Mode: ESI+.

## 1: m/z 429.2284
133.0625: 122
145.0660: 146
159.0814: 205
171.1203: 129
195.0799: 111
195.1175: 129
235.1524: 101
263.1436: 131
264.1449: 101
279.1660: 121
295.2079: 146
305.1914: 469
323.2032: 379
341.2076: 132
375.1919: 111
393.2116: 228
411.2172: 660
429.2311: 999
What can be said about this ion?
Ion formula probably C25H33O6+. Confidence 0.57. Eluted at 280 s.
Peak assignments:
  429.2311 precursor
  411.2172 C25H31O5+
  375.1919 C25H27O3+
  341.2076 C22H29O3+
  323.2032 C22H27O2+
  305.1914 C22H25O+
  295.2079 C21H27O+
  263.1436 C19H19O+
  235.1524 C11H23O5+
  195.1175 C15H15+
  195.0799 C14H11O+
  159.0814 C11H11O+
  145.0660 C10H9O+

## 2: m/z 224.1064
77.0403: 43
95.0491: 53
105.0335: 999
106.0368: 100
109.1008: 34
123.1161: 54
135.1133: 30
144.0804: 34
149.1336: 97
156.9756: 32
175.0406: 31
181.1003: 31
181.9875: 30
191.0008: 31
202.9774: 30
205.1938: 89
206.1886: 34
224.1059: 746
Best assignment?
Ion formula C15H14NO+; adduct and structure open. This scan alone may not settle the call. Confidence 0.98. Eluted at 284 s.
Peak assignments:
  224.1059 precursor
  105.0335 C7H5O+
  95.0491 C6H7O+

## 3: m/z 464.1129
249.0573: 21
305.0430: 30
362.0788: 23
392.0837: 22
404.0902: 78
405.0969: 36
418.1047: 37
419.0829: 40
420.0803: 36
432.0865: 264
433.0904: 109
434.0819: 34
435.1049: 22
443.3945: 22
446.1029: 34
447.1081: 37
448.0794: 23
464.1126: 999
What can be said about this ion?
Neutral losses: H2O to 446.1029, CH4O to 432.0865, CH2O2 to 418.1047, C2H4O2 to 404.0902. Tentative formulas, best first: C20H22N3O8S+ (83% of fragment height). Top candidate: [M+H]+ of C20H21N3O8S. If C20H22N3O8S+: fragments: 448.0794 C19H18N3O8S+, 446.1029 C20H20N3O7S+, 432.0865 C19H18N3O7S+, 418.1047 C19H20N3O6S+, 404.0902 C18H18N3O6S+, 392.0837 C20H14N3O6+, 249.0573 C13H13O3S+. Eluted at 276 s.

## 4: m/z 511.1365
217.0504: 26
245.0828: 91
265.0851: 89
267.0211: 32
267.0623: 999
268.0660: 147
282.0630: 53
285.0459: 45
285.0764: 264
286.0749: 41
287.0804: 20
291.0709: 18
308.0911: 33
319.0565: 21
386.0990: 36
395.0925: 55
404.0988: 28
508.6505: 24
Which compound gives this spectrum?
Ion formula probably C28H24NaO8+. Confidence 0.67. Eluted at 274 s.
Peak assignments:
  395.0925 C25H15O5+
  285.0764 C16H13O5+
  267.0623 C14H12NaO4+
  245.0828 C14H13O4+

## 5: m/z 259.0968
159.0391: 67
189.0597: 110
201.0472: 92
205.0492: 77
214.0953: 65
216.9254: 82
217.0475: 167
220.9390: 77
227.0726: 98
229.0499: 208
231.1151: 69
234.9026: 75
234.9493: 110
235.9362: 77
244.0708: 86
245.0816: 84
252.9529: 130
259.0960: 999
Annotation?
Ion formula probably C15H15O4+. Eluted at 274 s.

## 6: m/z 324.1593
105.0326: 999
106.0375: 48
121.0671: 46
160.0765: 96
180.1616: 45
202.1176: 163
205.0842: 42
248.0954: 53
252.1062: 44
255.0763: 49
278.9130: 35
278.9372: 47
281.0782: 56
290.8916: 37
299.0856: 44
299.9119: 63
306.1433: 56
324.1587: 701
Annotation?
Likely formula C18H23NO3 ([M+Na]+, ion C18H23NNaO3+). This ion alone may not settle the call. Confidence 0.73. Eluted at 271 s.
Peak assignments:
  324.1587 precursor
  306.1433 C18H21NNaO2+
  160.0765 C10H10NO+
  105.0326 C7H5O+

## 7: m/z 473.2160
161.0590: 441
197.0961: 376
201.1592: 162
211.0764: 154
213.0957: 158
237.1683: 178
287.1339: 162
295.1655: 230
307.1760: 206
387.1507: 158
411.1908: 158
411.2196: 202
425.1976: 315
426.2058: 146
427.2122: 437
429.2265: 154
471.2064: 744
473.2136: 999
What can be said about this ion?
Ion formula probably C24H34NaO8+. This scan alone may not settle the call. Eluted at 271 s.

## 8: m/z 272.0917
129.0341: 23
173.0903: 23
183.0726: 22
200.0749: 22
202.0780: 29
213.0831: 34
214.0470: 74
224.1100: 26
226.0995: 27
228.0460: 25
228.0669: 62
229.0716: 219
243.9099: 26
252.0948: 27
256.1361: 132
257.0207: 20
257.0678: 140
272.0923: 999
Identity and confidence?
Ion formula C15H14NO4+; adduct and structure open. This scan alone may not settle the call. Confidence 0.90. Eluted at 270 s.
Candidates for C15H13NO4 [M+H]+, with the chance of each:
  Pummeline, COc1cc(O)c2c(=O)c3ccc(O)cc3n(C)c2c1: 11%
  3,6-dimethoxy-2-methyl-9H-carbazole-1,4-dione, COC1=C(C)C(=O)c2[nH]c3ccc(OC)cc3c2C1=O: 5%
  1,5-dihydroxy-3-methoxy-10-methylacridin-9-one, COc1cc(O)c2c(=O)c3cccc(O)c3n(C)c2c1: 5%
  1-hydroxy-3,7-dimethoxy-10H-acridin-9-one, COc1cc(O)c2c(=O)c3cc(OC)ccc3[nH]c2c1: 5%
  none of these: 74%
Peak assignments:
  272.0923 precursor
  228.0669 C13H10NO3+
  129.0341 C9H5O+

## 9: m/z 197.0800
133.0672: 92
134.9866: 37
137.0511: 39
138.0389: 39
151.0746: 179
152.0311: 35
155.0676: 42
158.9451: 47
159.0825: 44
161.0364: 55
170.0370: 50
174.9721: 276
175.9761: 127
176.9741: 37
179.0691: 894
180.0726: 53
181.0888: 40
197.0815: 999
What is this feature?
Likely formula C10H12O4 ([M+H]+, ion C10H13O4+). This scan alone may not settle the call. Confidence 0.82. Eluted at 296 s.
Candidates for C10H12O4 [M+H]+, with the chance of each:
  Xanthoxylin, COc1cc(O)c(C(C)=O)c(OC)c1: 21%
  COc1cc(O)c(C(C)=O)c(O)c1C: 8%
  Ebracteolata cpd B, COc1cc(O)c(C)c(O)c1C(C)=O: 8%
  none of these: 63%
Peak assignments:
  197.0815 precursor
  179.0691 C10H11O3+
  151.0746 C9H11O2+

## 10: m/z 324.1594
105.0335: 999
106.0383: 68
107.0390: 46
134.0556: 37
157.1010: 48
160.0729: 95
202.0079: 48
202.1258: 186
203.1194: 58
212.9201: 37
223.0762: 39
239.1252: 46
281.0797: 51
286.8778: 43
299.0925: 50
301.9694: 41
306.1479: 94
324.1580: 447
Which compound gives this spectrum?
Ion formula probably C20H22NO3+. This scan alone may not settle the call. Confidence 0.86. Eluted at 270 s.
Peak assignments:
  324.1580 precursor
  306.1479 C20H20NO2+
  157.1010 C12H13+
  105.0335 C7H5O+

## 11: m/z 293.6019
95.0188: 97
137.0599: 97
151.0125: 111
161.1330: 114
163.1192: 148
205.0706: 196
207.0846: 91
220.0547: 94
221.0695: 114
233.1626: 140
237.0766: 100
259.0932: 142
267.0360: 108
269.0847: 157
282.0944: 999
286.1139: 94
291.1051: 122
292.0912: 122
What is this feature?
Unknown. Eluted at 290 s.

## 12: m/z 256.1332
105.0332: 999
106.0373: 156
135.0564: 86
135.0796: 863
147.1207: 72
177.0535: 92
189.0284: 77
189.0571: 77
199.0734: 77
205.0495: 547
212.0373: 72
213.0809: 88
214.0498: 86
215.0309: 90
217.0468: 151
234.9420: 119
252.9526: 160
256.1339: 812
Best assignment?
Ion formula probably C16H18NO2+. Confidence 0.88. Eluted at 281 s.
Peak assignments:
  256.1339 precursor
  199.0734 C13H11O2+
  135.0796 C9H11O+
  105.0332 C7H5O+

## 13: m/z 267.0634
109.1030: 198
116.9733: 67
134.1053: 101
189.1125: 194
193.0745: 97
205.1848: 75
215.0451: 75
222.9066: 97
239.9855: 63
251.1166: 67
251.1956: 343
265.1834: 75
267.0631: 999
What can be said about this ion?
Ion formula probably C14H12NaO4+. This ion alone may not settle the call. Eluted at 274 s.

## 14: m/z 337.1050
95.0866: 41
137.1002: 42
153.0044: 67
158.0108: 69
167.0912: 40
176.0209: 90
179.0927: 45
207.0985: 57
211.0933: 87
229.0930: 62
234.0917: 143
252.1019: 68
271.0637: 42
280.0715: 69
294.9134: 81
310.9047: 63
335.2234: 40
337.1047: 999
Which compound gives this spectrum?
Ion formula probably C18H18NaO5+. This ion alone may not settle the call. Eluted at 303 s.

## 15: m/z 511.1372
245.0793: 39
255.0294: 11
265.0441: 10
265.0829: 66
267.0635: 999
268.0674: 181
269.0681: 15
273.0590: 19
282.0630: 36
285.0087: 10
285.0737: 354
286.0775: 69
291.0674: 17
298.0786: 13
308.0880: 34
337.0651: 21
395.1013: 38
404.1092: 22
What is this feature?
Ion formula probably C28H24NaO8+. Confidence 0.67. Eluted at 275 s.
Peak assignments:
  265.0829 C15H14NaO3+

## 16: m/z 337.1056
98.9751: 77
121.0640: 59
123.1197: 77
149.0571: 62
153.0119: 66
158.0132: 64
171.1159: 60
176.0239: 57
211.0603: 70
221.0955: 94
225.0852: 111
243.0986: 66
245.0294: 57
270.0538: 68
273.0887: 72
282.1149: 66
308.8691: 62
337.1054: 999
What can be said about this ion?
Ion formula probably C18H18NaO5+. This ion alone may not settle the call. Eluted at 301 s.

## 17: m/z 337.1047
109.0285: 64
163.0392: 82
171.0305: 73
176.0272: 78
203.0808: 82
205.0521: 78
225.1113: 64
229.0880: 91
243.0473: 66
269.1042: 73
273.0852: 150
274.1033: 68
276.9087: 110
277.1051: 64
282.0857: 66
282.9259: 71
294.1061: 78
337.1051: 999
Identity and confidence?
Ion formula probably C18H18NaO5+. This ion alone may not settle the call. Eluted at 270 s.

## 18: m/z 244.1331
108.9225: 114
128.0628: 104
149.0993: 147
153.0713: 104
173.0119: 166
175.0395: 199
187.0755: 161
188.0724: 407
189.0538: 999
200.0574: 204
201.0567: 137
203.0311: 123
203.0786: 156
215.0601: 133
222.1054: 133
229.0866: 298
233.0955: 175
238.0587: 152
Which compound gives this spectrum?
Ion formula probably C15H18NO2+. Eluted at 294 s.

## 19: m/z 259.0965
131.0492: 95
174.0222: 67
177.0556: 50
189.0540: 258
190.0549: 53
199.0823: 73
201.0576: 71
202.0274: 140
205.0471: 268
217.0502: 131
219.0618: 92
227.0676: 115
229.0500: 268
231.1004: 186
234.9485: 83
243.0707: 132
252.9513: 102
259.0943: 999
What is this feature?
Ion formula C15H15O4+; adduct and structure open. Eluted at 295 s.

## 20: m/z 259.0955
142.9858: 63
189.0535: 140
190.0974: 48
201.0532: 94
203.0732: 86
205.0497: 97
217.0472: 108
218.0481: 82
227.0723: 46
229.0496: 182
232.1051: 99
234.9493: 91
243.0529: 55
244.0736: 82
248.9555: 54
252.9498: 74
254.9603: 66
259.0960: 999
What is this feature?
Ion formula probably C15H15O4+. Eluted at 296 s.

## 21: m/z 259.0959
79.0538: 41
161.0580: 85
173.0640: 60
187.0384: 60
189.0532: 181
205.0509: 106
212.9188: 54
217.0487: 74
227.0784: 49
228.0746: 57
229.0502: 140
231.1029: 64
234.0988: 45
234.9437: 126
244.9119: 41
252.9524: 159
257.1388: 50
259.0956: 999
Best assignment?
Ion formula probably C15H15O4+. Eluted at 278 s.

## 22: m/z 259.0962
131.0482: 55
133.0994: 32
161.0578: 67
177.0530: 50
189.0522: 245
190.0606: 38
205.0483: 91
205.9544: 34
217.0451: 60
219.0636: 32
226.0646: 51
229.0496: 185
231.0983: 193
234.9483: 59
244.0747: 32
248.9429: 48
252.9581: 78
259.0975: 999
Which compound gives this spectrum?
Ion formula probably C15H15O4+. Eluted at 293 s.

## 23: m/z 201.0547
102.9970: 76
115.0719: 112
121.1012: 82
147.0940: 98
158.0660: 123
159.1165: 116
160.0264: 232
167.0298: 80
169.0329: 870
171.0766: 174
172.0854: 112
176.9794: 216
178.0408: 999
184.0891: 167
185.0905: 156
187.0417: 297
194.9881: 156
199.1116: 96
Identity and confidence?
Not annotated. Eluted at 275 s.

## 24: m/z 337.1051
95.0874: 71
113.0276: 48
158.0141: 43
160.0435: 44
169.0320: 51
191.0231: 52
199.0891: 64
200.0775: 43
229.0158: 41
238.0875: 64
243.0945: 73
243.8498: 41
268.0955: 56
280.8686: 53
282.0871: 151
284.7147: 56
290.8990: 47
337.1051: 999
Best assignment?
Ion formula probably C18H18NaO5+. This ion alone may not settle the call. Eluted at 271 s.

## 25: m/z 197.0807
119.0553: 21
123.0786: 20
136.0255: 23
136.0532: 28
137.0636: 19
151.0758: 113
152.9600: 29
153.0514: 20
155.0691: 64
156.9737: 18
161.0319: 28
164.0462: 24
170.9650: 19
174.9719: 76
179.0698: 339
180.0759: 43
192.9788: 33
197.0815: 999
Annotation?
Likely formula C10H12O4 ([M+H]+, ion C10H13O4+). This scan alone may not settle the call. Confidence 0.87. Eluted at 293 s.
Candidates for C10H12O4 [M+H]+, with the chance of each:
  Xanthoxylin, COc1cc(O)c(C(C)=O)c(OC)c1: 21%
  2',6'-Dimethoxy-4'-hydroxyacetophenone, COc1cc(O)cc(OC)c1C(C)=O: 5%
  Ebracteolata cpd B, COc1cc(O)c(C)c(O)c1C(C)=O: 3%
  none of these: 71%
Peak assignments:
  197.0815 precursor
  179.0698 C10H11O3+
  155.0691 C8H11O3+
  151.0758 C9H11O2+

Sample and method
Sample origin: Citrus sinensis
Instrument: maXis 4G
Preparation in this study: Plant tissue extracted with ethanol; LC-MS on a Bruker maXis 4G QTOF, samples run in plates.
Strain: Parson Brown
Material: Roots
Health: Sick
Genotype: rootstock: Sour Orange
Hlb disease rating: 3
Data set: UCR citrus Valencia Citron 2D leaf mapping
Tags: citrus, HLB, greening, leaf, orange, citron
